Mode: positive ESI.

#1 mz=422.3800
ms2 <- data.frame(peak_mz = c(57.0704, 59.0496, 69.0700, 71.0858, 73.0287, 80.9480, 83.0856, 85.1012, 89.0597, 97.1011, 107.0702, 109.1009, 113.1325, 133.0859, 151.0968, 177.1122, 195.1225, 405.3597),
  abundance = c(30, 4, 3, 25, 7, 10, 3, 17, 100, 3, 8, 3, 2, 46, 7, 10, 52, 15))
Fragments with one fitting formula: 107.0702 C4H11O3+, 89.0597 C4H9O2+, 85.1012 C6H13+, 73.0287 C3H5O2+, 71.0858 C5H11+, 57.0704 C4H9+. Commonly read as 89.0597 (polyethylene glycol unit), though other structures fit. No confident formula. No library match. It comes off at 5.7 min.

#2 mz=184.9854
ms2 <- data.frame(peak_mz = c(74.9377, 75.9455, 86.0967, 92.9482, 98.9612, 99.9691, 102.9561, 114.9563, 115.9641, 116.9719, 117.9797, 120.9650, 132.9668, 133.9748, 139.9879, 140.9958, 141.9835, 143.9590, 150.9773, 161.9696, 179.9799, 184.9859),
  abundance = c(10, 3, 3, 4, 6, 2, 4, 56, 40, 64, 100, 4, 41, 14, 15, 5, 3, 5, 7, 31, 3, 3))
Likely inorganic or metal-containing ion. Estimated probability 0.80. It comes off at 5.8 min.

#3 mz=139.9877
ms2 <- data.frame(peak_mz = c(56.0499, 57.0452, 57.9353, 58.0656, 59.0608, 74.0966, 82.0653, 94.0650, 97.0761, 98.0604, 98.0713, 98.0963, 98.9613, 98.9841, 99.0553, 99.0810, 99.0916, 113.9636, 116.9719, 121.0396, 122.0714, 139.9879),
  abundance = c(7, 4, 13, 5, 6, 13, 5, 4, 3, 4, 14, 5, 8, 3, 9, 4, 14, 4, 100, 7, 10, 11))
Reads as nickel adduct ion (NiC4H6N2+). Estimated probability 0.60. It comes off at 5.8 min.

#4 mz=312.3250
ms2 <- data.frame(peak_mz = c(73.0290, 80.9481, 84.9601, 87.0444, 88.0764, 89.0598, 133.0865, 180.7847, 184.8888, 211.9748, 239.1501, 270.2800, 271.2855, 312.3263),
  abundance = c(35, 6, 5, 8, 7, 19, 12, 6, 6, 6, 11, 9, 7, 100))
Ion formula C20H42NO+; adduct and structure open. A better scan would help confirm this. It comes off at 5.9 min.

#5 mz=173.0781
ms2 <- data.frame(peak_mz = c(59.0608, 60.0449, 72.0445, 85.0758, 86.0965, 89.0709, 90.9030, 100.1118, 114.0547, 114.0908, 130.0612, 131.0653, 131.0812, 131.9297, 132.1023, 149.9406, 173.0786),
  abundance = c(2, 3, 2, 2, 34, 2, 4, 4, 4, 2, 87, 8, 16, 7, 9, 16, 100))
Fragments with one fitting formula: 131.0812 C5H11N2O2+. No confident formula. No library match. It comes off at 5.9 min.

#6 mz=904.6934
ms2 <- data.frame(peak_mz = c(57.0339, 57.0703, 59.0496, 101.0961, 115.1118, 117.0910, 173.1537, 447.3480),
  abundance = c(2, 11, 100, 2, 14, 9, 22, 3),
  annotation = c(NA, "C4H9+", "C3H7O+", NA, "C7H15O+", "C6H13O2+", "C10H21O2+", NA))
Ion formula probably C46H98NO15+. Estimated probability 0.59. It comes off at 5.7 min.
Candidates for C46H94O15 [M+NH4]+, with the chance of each: CCCCOCC(C)OCC(C)OCC(C)OCC(C)OCC(C)OCC(C)OCC(C)OCC(C)OCC(C)OCC(C)OCC(C)OCC(C)OCC(C)OCC(C)O 0.30; CCCCOC(C)COC(C)COC(C)COC(C)COC(C)COC(C)COC(C)COC(C)COC(C)COC(C)COC(C)COC(C)COC(C)COC(C)CO 0.16; something else 0.54

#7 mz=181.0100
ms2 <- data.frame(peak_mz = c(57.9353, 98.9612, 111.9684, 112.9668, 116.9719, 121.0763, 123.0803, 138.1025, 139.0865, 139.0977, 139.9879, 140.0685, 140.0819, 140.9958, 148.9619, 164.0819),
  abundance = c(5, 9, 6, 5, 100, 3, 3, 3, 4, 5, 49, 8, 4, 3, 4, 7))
Likely inorganic or metal-containing ion. A better scan would help confirm this. Estimated probability 0.78. It comes off at 5.7 min.

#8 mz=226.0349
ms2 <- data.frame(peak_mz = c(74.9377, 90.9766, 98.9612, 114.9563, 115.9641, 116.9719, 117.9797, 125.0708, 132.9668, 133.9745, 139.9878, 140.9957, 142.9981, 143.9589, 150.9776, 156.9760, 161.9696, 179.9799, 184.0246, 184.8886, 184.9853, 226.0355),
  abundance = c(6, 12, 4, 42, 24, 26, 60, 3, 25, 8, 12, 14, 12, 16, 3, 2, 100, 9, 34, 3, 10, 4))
Likely inorganic or metal-containing ion. A better scan would help confirm this. Estimated probability 0.78. It comes off at 5.9 min.

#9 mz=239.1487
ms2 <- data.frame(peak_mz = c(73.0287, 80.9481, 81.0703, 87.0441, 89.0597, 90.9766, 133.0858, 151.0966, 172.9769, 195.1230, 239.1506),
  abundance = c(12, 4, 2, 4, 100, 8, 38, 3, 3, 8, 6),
  annotation = c("C3H5O2+ (C7H18O4 lost)", NA, NA, NA, "C4H9O2+ from *CCOCCO", NA, "C6H13O3+ from *CCOCCOCCO", NA, NA, "C8H19O5+ (C2H4O lost)", "precursor"))
[M+H]+ of C10H22O6, probably pentaethylene glycol, OCCOCCOCCOCCOCCO. Estimated probability 0.86. It comes off at 5.7 min.
Candidates for C10H22O6 [M+H]+, with the chance of each: pentaethylene glycol, OCCOCCOCCOCCOCCO 0.86; something else 0.14

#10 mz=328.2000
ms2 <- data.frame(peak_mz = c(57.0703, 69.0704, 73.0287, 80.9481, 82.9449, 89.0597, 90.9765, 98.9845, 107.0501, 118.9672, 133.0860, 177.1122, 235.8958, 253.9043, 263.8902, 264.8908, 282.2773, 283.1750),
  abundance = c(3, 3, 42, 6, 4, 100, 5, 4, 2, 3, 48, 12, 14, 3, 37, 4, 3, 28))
Fragments with one fitting formula: 89.0597 C4H9O2+, 73.0287 C3H5O2+. Commonly read as 89.0597 (polyethylene glycol unit), though other structures fit. No confident formula. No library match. It comes off at 5.7 min.

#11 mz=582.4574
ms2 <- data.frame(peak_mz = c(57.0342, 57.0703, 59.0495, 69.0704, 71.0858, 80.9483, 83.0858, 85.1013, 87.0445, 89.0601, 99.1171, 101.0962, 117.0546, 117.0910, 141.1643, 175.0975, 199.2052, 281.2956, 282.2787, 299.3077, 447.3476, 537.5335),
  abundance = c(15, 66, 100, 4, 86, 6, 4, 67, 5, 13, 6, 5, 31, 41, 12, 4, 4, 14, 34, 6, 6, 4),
  annotation = c("C3H5O+", "C4H9+", "C3H7O+", "C5H9+", "C5H11+", NA, "C6H11+", "C6H13+", "C4H7O2+", "C4H9O2+", "C7H15+", "C6H13O+", "C5H9O3+", "C6H13O2+", "C10H21+", "C8H15O4+", NA, NA, "C18H36NO+", NA, NA, NA))
Ion formula probably C30H64NO9+. Estimated probability 0.78. It comes off at 5.7 min.

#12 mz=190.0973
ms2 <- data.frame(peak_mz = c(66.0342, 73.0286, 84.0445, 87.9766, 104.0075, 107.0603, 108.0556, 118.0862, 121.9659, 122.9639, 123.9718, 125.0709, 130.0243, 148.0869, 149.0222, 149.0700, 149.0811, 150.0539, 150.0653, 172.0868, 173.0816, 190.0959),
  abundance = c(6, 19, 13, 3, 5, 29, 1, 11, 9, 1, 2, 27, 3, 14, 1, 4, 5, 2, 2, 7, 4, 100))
Neutral losses: H2O to 172.0868, C2H2O to 148.0869. Fragments with one fitting formula: 172.0868 C10H10N3+, 148.0869 C8H10N3+, 107.0603 C6H7N2+, 84.0445 C4H6NO+, 66.0342 C4H4N+. Commonly read as 84.0445 (glutamate or glutamine fragment), though other structures fit. No confident formula. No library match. It comes off at 5.8 min.

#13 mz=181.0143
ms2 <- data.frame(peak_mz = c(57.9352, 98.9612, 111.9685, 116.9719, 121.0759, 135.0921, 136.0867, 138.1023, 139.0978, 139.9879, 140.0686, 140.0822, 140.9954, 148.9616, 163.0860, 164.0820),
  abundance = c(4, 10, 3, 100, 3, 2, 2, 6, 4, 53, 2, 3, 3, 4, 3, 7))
Reads as nickel adduct ion (NiC6H9N3+). Estimated probability 0.54. It comes off at 5.9 min.

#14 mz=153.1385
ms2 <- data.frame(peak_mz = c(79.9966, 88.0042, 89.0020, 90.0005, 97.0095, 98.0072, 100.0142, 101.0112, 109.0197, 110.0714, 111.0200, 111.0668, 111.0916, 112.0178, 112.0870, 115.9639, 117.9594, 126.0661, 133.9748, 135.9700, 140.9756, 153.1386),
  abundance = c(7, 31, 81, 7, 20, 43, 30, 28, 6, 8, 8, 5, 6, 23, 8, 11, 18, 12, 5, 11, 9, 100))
Ion formula probably C9H17N2+. A better scan would help confirm this. Much of the strong signal is not assigned to this ion. It comes off at 5.9 min.

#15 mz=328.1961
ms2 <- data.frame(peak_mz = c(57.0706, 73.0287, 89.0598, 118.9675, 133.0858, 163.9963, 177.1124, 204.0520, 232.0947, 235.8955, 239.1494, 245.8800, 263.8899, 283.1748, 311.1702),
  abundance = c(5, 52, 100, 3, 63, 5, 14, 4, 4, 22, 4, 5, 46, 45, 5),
  annotation = c("C4H9+", "C3H5O2+", "C4H9O2+ from *CCOCCO", NA, "C6H13O3+ from *CCOCCOCCO", NA, "C8H17O4+ from *CCOCCOCCOCCO", NA, NA, NA, NA, NA, NA, "C12H27O7+ (CH3NO lost)", "C13H27O8+ (NH3 lost)"))
[M+NH4]+ of C13H26O8, probably O=COCCOCCOCCOCCOCCOCCO. Class: Carboxylic acids and derivatives. Estimated probability 0.73. It comes off at 5.9 min.
Candidates for C13H26O8 [M+NH4]+, with the chance of each: O=COCCOCCOCCOCCOCCOCCO 0.73; something else 0.27

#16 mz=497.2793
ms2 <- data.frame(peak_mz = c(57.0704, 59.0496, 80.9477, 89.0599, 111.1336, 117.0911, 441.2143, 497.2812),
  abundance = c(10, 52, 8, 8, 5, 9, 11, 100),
  annotation = c("C4H9+", "C3H7O+", NA, NA, NA, NA, "C24H35NaO4P+ (C4H8 lost)", "precursor"))
C28H43NaO4P+; most likely C28H43O4P as [M+Na]+. No structure assigned. Another ion of the same compound would help confirm this. Estimated probability 0.77. It comes off at 5.9 min.

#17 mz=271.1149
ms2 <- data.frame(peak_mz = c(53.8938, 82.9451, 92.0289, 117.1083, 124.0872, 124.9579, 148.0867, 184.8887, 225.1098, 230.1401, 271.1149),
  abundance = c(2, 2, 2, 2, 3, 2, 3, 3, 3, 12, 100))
Likely inorganic or metal-containing ion. A better scan would help confirm this. Estimated probability 0.78. It comes off at 5.8 min.

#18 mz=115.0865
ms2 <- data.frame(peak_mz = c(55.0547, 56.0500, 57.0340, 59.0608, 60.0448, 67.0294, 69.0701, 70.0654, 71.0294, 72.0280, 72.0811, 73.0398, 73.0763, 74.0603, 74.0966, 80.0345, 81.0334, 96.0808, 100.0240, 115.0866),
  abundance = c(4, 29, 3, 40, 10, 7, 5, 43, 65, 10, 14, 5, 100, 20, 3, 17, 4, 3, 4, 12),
  annotation = c(NA, "C3H6N+ (C2H5NO lost)", NA, "C2H7N2+ (C3H4O lost)", "C2H6NO+ (C3H5N lost)", "C3H3N2+ (C2H8O lost)", NA, "C4H8N+ (CH3NO lost)", NA, NA, "C4H10N+ (HNCO lost)", "C2H5N2O+ (C3H6 lost)", "C3H9N2+ (C2H2O lost)", "C3H8NO+ (C2H3N lost)", NA, NA, NA, NA, NA, "precursor"))
C5H11N2O+; most likely C5H10N2O as [M+H]+. No structure assigned. Estimated probability 0.89. It comes off at 5.7 min.
Candidates for C5H10N2O [M+H]+, with the chance of each: N-(1-aminopropylidene)acetamide, CCC(N)=NC(C)=O 0.06; N-ethanimidoyl-N-methylacetamide, CC(=N)N(C)C(C)=O 0.05; something else 0.89

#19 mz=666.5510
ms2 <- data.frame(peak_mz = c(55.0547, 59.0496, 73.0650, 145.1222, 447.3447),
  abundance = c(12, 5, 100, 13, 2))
Ranked ion formulas (unconfirmed): C36H76NO9+ (89% of fragment height). Top candidate: [M+NH4]+ of C36H72O9. If C36H76NO9+: fragment formulas: 145.1222 C8H17O2+, 73.0650 C4H9O+, 59.0496 C3H7O+, 55.0547 C4H7+. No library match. It comes off at 5.9 min.

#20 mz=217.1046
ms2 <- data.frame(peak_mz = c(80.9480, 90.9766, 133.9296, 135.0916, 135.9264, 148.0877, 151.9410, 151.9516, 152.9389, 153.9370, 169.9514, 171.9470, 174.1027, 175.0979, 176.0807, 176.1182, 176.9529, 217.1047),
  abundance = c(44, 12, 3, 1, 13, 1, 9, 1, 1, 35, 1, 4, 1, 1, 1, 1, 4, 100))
Likely inorganic or metal-containing ion. Estimated probability 0.80. It comes off at 5.8 min.

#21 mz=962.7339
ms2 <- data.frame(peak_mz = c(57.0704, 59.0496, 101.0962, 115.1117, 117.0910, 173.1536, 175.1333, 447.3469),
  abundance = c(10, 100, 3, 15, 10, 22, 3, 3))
Fragments with one fitting formula: 59.0496 C3H7O+, 57.0704 C4H9+. No confident formula. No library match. It comes off at 5.9 min.

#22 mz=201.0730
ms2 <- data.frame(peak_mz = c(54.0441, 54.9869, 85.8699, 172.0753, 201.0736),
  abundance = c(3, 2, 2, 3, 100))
Ion formula C7H14NaO5+; adduct and structure open. Another ion of the same compound would help confirm this. It comes off at 5.9 min.

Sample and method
Source given for the study: environmental samples
Instrument: Q Exactive
Preparation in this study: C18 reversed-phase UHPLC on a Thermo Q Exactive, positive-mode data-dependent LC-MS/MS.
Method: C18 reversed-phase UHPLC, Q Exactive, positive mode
Data set: EMP 500 Metabolomics
